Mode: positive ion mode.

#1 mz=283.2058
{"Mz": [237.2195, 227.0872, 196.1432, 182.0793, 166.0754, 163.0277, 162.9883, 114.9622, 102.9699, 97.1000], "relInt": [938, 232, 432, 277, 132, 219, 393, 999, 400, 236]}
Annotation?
Not annotated. RT = 4.2 min

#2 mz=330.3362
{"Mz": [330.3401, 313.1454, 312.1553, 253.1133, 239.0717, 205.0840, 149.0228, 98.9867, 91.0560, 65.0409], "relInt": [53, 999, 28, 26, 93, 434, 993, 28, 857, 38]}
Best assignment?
Tentative composition C20H44NO2+. Some main peaks are unassigned, so the spectrum may be mixed. RT = 4.2 min

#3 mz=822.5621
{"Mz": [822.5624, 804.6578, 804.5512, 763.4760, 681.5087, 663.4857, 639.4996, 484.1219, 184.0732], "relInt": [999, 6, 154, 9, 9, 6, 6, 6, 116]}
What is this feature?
Peaks explained: 804.5512 C46H79NO8P+, 184.0732 C5H15NO4P+. Likely the lipid PC 38:6;O (C46H80NO9P, [M+H]+). RT = 4.3 min

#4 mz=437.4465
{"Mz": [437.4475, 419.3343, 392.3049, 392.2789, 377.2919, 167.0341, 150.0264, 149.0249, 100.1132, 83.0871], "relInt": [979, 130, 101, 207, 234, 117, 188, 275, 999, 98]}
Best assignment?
Tentative composition C28H57N2O+. A better scan would help confirm this. RT = 4.5 min

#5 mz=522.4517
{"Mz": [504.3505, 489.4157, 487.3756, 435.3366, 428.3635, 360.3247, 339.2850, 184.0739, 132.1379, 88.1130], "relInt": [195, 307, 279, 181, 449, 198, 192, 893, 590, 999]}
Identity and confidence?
Formula candidates: C32H60NO4+ (61% of fragment height). Low-mass fragments fit 132.1379 C7H18NO+, 88.1130 C5H14N+. RT = 4.5 min

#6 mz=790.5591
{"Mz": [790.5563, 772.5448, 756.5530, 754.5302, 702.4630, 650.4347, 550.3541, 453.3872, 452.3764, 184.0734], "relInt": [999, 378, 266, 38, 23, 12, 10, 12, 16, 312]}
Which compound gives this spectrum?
Peaks explained: 772.5448 C42H79NO9P+, 452.3764 C27H50NO4+, 184.0734 C5H15NO4P+. Tentative composition C42H81NO10P+. RT = 4.5 min

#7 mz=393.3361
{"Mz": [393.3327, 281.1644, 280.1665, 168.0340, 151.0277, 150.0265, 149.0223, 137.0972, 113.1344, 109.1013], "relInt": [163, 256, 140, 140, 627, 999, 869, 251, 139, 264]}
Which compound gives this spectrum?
Low-mass fragments fit 137.0972 C9H13O+, 109.1013 C8H13+. RT = 4.5 min

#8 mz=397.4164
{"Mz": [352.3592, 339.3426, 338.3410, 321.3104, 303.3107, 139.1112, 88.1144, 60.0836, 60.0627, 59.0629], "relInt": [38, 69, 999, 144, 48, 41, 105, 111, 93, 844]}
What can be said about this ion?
Fragments: 338.3410 C22H44NO+, 139.1112 C9H15O+. Ion C25H53N2O+, likely [M]+ of C25H53N2O; structure open. RT = 4.5 min

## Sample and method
Sample origin: Mus musculus
Method: positive mode
Genotype: control (shLacz adenovirus)
Treatment: 5% ethanol diet, 10 days
Material: liver tissue (pooled)
Title: Metabolomics Workbench ST000674 - GNPS - Bmal1-ethanol based diet and liver injury
